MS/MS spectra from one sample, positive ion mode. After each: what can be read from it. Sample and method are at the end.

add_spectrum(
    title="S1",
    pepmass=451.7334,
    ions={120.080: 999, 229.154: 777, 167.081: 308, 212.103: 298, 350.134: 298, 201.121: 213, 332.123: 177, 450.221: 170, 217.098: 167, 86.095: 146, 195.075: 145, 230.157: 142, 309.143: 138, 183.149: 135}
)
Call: By mass alone: 86.095 C5H12N+. No confident formula. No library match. tR 223 s.

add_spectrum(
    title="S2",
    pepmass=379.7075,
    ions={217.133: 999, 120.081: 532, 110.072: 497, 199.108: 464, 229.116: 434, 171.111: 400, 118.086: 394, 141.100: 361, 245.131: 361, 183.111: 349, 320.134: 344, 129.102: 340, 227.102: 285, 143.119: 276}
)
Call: By mass alone: 118.086 C5H12NO2+. No confident formula. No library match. tR 226 s.

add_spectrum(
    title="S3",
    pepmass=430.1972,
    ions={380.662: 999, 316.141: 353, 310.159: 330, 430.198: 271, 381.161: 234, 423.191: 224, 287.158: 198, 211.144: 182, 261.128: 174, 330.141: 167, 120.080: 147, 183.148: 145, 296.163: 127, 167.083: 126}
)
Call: No confident formula. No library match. tR 228 s.

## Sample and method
Source given for the study: environmental samples
Instrument: maXis
Preparation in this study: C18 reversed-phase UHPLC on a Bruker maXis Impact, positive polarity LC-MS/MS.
Material: bacterial isolate
Setting: cave
Study: Cave Bacteria Metabolic Profiling
